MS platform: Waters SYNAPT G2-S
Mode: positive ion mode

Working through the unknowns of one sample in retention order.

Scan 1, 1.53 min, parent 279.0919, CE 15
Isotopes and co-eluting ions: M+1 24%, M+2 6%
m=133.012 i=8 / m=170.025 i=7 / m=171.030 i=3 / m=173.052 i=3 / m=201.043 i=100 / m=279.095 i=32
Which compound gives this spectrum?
Likely Triphenylphosphine oxide, O=P(c1ccccc1)(c1ccccc1)c1ccccc1 (C18H15OP, [M+H]+). Much of the strong signal is not assigned to this ion.

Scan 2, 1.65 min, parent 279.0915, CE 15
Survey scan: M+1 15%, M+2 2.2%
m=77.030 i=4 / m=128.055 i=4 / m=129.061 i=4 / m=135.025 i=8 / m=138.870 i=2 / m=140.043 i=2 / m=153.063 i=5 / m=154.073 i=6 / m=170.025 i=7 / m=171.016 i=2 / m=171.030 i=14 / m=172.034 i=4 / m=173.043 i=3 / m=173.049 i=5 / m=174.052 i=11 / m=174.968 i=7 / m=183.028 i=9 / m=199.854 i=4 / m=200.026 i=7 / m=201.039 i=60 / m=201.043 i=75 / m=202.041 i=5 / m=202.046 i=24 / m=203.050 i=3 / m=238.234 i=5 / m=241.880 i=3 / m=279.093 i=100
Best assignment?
Ion formula C18H16OP+; adduct and structure open. This scan alone may not settle the call.

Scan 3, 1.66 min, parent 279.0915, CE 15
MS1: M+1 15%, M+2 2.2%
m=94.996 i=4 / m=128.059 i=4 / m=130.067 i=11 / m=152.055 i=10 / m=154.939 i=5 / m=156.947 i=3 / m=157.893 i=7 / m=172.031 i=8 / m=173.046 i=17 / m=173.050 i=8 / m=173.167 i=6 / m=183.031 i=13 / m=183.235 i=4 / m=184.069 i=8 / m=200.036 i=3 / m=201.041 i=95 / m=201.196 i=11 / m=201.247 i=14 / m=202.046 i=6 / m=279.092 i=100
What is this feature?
C18H15OP, seen as [M+H]+; assigned to Triphenylphosphine oxide, O=P(c1ccccc1)(c1ccccc1)c1ccccc1. Much of the strong signal is not assigned to this ion.

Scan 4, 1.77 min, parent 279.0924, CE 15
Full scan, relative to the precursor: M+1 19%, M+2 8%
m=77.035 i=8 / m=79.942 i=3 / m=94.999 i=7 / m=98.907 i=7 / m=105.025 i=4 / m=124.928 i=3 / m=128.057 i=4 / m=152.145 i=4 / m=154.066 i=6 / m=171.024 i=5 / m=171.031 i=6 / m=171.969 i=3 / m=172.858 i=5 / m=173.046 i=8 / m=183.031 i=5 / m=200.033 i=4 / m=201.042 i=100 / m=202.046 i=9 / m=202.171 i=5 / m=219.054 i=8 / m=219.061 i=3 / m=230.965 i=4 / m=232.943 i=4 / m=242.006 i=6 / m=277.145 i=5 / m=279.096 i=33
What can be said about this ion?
Tentatively Triphenylphosphine oxide, O=P(c1ccccc1)(c1ccccc1)c1ccccc1 (C18H15OP, [M+H]+). Much of the strong signal is not assigned to this ion.

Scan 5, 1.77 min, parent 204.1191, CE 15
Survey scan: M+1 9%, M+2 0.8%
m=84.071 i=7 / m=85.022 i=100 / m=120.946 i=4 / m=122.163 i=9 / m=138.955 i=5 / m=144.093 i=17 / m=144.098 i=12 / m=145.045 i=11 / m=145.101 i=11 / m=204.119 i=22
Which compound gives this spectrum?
Neutral losses: C3H9N to 145.045, C2H4O2 to 144.098.

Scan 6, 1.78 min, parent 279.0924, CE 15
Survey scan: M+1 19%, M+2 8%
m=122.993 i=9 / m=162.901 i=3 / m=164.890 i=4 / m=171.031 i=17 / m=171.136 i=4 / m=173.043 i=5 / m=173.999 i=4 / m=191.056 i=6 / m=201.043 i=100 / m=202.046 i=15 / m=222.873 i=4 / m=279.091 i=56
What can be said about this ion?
Likely Triphenylphosphine oxide, O=P(c1ccccc1)(c1ccccc1)c1ccccc1 (C18H15OP, [M+H]+). Much of the strong signal is not assigned to this ion.

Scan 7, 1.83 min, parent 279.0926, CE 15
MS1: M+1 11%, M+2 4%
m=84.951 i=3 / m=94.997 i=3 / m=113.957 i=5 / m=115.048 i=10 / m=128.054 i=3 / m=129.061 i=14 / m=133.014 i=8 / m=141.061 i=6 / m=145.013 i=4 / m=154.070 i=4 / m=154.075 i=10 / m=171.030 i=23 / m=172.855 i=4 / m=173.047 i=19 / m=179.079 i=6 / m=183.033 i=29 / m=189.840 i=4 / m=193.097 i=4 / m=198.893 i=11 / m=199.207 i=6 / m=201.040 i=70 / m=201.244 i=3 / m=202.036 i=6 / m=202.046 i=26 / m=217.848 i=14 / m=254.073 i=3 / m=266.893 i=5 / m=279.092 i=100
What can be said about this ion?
Ion formula C18H16OP+; adduct and structure open. Much of the strong signal is not assigned to this ion.

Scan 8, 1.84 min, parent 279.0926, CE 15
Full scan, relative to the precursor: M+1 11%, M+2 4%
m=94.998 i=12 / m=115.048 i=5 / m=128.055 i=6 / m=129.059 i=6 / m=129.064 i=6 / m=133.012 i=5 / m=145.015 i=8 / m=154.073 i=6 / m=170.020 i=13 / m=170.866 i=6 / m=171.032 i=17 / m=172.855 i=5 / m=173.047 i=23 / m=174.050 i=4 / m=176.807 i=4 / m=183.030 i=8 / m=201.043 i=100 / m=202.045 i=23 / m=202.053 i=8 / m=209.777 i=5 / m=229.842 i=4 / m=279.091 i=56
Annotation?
Ion formula C18H16OP+; adduct and structure open. This scan alone may not settle the call. Much of the strong signal is not assigned to this ion.

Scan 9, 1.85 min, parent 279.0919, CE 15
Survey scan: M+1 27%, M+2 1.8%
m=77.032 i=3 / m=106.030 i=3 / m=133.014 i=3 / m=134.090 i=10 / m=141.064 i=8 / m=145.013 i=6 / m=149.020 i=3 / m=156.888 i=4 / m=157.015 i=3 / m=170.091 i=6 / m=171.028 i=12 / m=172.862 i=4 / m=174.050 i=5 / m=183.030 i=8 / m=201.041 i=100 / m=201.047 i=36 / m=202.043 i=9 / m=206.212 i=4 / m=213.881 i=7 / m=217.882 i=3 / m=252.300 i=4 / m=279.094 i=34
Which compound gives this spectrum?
Ion formula C18H16OP+; adduct and structure open. This scan alone may not settle the call. Much of the strong signal is not assigned to this ion.

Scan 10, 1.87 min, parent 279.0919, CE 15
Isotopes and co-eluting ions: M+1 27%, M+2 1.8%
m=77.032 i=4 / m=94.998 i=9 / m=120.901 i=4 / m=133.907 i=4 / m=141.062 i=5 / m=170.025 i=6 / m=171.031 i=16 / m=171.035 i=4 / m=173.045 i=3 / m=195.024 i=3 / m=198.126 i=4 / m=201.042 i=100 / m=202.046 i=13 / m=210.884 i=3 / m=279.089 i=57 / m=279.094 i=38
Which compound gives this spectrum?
Ion formula C18H16OP+; adduct and structure open. This scan alone may not settle the call. Much of the strong signal is not assigned to this ion.

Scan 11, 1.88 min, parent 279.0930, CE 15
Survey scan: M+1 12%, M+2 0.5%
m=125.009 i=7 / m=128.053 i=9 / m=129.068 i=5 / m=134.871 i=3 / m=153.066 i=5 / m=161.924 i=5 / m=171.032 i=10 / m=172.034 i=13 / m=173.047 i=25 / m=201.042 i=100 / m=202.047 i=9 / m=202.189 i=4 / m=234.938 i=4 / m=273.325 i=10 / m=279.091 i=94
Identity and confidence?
Likely Triphenylphosphine oxide, O=P(c1ccccc1)(c1ccccc1)c1ccccc1 (C18H15OP, [M+H]+). Much of the strong signal is not assigned to this ion.

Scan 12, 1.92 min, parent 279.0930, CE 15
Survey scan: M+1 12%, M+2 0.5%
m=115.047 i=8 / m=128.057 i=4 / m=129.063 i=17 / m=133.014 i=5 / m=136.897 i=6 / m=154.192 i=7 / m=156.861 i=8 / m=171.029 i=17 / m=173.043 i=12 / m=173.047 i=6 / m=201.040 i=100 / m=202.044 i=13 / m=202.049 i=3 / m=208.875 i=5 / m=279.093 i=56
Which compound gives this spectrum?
Ion formula C18H16OP+; adduct and structure open. This scan alone may not settle the call. Much of the strong signal is not assigned to this ion.

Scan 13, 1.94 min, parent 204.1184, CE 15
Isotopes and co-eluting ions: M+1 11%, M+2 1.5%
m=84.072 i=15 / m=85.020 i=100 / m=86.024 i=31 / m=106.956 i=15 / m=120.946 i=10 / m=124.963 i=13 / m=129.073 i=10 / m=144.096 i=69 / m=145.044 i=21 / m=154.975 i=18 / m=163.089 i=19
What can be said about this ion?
Neutral losses: C3H9N to 145.044, C2H4O2 to 144.096.

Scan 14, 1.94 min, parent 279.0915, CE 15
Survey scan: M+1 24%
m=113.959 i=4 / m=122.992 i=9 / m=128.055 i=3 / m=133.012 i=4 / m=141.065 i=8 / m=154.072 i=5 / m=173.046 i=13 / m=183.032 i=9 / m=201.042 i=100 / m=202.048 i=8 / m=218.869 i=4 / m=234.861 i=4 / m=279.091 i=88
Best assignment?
Tentatively Triphenylphosphine oxide, O=P(c1ccccc1)(c1ccccc1)c1ccccc1 (C18H15OP, [M+H]+). Much of the strong signal is not assigned to this ion.

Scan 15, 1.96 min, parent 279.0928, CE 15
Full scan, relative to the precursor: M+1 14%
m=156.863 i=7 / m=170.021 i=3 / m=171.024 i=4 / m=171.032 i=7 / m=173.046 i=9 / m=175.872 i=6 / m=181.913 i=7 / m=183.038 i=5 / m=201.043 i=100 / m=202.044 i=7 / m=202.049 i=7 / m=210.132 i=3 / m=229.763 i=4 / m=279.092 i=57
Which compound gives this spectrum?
Likely Triphenylphosphine oxide, O=P(c1ccccc1)(c1ccccc1)c1ccccc1 (C18H15OP, [M+H]+). Much of the strong signal is not assigned to this ion.

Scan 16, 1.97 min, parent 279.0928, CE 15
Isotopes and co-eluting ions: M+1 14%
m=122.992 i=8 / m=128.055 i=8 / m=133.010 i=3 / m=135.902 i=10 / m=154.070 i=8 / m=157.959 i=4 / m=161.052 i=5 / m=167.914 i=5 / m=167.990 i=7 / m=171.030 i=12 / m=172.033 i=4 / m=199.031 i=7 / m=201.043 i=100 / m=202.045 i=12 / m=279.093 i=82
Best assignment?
Likely Triphenylphosphine oxide, O=P(c1ccccc1)(c1ccccc1)c1ccccc1 (C18H15OP, [M+H]+). Much of the strong signal is not assigned to this ion.

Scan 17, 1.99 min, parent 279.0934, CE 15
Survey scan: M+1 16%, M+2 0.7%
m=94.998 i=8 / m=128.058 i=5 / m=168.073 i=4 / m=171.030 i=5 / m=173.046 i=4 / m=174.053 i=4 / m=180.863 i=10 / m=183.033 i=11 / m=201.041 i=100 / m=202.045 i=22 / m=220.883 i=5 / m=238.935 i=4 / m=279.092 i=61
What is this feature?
Likely Triphenylphosphine oxide, O=P(c1ccccc1)(c1ccccc1)c1ccccc1 (C18H15OP, [M+H]+). Much of the strong signal is not assigned to this ion.

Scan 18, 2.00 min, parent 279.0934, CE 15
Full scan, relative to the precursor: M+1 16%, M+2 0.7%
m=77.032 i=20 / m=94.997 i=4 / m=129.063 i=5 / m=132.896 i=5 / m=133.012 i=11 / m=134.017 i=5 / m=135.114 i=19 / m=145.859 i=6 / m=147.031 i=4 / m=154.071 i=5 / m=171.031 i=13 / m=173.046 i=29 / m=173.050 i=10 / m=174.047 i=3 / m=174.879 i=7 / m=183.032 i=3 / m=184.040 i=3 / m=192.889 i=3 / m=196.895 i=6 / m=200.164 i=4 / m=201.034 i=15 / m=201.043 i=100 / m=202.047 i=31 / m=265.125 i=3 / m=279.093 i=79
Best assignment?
Ion formula C18H16OP+; adduct and structure open. This scan alone may not settle the call. Much of the strong signal is not assigned to this ion.

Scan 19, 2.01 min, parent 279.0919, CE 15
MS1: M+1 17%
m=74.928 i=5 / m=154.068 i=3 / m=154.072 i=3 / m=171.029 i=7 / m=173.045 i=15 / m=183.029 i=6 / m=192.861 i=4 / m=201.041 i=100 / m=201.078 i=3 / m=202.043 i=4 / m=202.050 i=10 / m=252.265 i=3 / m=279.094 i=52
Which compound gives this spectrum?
Likely Triphenylphosphine oxide, O=P(c1ccccc1)(c1ccccc1)c1ccccc1 (C18H15OP, [M+H]+). Much of the strong signal is not assigned to this ion.
